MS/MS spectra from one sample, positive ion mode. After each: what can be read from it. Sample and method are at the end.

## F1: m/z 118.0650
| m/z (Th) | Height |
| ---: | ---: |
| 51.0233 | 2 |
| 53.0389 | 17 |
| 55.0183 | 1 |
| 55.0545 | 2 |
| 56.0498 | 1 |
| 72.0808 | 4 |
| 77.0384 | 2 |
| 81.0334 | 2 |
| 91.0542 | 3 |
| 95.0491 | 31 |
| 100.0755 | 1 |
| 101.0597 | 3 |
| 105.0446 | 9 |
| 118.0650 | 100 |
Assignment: Composition C8H8N+; not identified further. Retention 453 s.

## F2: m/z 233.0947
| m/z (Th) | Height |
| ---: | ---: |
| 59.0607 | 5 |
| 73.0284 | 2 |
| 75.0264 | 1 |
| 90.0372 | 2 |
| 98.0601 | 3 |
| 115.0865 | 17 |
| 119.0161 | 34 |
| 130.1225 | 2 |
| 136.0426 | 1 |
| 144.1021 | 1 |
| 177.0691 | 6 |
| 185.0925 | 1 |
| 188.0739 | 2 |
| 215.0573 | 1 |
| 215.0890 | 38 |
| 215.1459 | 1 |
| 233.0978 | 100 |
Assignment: Fragments with one fitting formula: 130.1225 C7H16NO+, 115.0865 C5H11N2O+, 98.0601 C5H8NO+, 59.0607 C2H7N2+. Retention 445 s.

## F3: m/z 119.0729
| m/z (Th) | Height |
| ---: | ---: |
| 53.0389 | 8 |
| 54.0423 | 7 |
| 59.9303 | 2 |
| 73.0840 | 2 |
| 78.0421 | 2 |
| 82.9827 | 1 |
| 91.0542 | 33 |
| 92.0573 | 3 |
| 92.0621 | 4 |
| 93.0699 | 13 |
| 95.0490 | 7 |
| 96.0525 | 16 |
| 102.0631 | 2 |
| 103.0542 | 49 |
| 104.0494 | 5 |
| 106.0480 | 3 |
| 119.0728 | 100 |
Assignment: Fragments with one fitting formula: 104.0494 C7H6N+, 103.0542 C8H7+, 91.0542 C7H7+, 53.0389 C4H5+. Retention 454 s.

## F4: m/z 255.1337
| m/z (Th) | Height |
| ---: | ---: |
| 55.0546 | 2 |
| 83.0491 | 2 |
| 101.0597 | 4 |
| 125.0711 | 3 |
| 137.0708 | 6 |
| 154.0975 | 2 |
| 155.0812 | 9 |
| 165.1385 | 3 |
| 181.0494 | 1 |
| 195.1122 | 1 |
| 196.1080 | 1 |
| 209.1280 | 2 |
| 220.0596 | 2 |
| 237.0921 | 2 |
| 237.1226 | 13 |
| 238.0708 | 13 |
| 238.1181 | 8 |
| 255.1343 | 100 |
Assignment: Likely formula C12H18N2O4 ([M+H]+, ion C12H19N2O4+). Retention 446 s.
Annotated peaks: 255.1343 = C12H19N2O4+ precursor | 237.1226 = C12H17N2O3+ loss of H2O | 209.1280 = C11H17N2O2+ loss of CH2O2 | 195.1122 = C10H15N2O2+ loss of C2H4O2 | 181.0494 = C9H9O4+ loss of C3H10N2 | 165.1385 = C10H17N2+ loss of C2H2O4 | 155.0812 = C7H11N2O2+ loss of C5H8O2 | 137.0708 = C7H9N2O+ loss of C5H10O3 | 125.0711 = C6H9N2O+ loss of C6H10O3 | 101.0597 = C5H9O2+ loss of C7H10N2O2 | 83.0491 = C5H7O+ loss of C7H12N2O3 | 55.0546 = C4H7+

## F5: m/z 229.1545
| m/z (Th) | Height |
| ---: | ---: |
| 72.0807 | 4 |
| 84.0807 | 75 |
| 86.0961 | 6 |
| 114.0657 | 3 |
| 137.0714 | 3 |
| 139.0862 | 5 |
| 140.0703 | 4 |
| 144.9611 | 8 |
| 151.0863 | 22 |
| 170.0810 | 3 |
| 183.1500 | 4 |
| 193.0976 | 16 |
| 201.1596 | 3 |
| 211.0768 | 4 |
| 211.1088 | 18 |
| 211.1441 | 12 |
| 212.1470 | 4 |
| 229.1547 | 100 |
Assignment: Likely formula C11H20N2O3 ([M+H]+, ion C11H21N2O3+). Class: Carboxylic acids and derivatives. Retention 446 s.
Annotated peaks: 229.1547 = C11H21N2O3+ precursor | 211.1441 = C11H19N2O2+ loss of H2O | 201.1596 = C10H21N2O2+ loss of CO | 183.1500 = C10H19N2O+ loss of CH2O2 | 170.0810 = C8H12NO3+ loss of C3H9N | 151.0863 = C8H11N2O+ loss of C3H10O2 | 140.0703 = C7H10NO2+ loss of C4H11NO | 139.0862 = C7H11N2O+ loss of C4H10O2 | 86.0961 = C5H12N+ loss of C6H9NO3 | 84.0807 = C5H10N+ loss of C6H11NO3 | 72.0807 = C4H10N+ loss of C7H11NO3

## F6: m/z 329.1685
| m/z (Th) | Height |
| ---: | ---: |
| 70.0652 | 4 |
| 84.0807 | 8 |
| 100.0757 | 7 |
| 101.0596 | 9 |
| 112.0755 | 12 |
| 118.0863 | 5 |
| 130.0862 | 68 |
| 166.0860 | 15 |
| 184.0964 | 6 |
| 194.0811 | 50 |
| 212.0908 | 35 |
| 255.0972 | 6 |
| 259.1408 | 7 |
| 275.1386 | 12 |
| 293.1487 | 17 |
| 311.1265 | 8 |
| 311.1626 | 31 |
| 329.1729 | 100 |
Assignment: Mass differences fit 2 H2O to 293.1487. Fragments with one fitting formula: 130.0862 C6H12NO2+, 118.0863 C5H12NO2+, 112.0755 C6H10NO+, 101.0596 C5H9O2+, 100.0757 C5H10NO+, 84.0807 C5H10N+, 70.0652 C4H8N+. Retention 449 s.

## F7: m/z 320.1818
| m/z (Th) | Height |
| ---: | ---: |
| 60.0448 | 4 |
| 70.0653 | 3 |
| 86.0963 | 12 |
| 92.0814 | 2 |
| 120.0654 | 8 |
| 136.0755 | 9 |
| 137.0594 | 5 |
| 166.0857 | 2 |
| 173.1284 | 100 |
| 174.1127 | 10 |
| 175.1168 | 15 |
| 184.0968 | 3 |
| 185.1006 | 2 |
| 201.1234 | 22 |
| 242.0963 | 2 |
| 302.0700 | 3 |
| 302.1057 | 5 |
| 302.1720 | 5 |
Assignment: Likely formula C13H25N3O6 ([M+H]+, ion C13H26N3O6+). Retention 449 s.
Structure candidates for C13H25N3O6 [M+H]+, most likely first: 0.30 Ser-Ile-Thr, CCC(C)C(NC(=O)C(N)CO)C(=O)NC(C(=O)O)C(C)O | 0.07 Ser-Leu-Thr, CC(C)CC(NC(=O)C(N)CO)C(=O)NC(C(=O)O)C(C)O | 0.63 not listed
Annotated peaks: 302.1720 = C13H24N3O5+ loss of H2O | 201.1234 = C9H17N2O3+ loss of C4H9NO3 | 174.1127 = C8H16NO3+ loss of C5H10N2O3 | 173.1284 = C8H17N2O2+ loss of C5H9NO4 | 137.0594 = C8H9O2+ loss of C5H17N3O4 | 136.0755 = C8H10NO+ loss of C5H16N2O5 | 120.0654 = C4H10NO3+ | 86.0963 = C5H12N+ | 60.0448 = C2H6NO+

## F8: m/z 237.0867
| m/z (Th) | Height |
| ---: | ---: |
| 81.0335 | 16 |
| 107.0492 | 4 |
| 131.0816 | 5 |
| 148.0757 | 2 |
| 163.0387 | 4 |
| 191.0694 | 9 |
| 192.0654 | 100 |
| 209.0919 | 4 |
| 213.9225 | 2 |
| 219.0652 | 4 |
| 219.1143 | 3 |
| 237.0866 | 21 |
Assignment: Tentatively Formylkynurenine, NC(CC(=O)c1ccccc1NC=O)C(=O)O (C11H12N2O4, [M+H]+). Class: Organooxygen compounds. A better scan would help confirm this. Retention 448 s.
Structure candidates for C11H12N2O4 [M+H]+, most likely first: 0.58 Formylkynurenine, NC(CC(=O)c1ccccc1NC=O)C(=O)O | 0.04 4-(2-aminophenyl)-2-formamido-4-oxobutanoic acid, Nc1ccccc1C(=O)CC(NC=O)C(=O)O | 0.38 not listed
Annotated peaks: 237.0866 = C11H13N2O4+ precursor | 192.0654 = C10H10NO3+ loss of CH3NO | 163.0387 = C9H7O3+ loss of C2H6N2O | 81.0335 = C5H5O+ loss of C6H8N2O3

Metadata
Organism or sample type: Homo sapiens
Method: LC-MS/MS positive, data-dependent MS2 setting IE1
Material: stool
Treatment: vegan diet
Extract: lyophilized
Project: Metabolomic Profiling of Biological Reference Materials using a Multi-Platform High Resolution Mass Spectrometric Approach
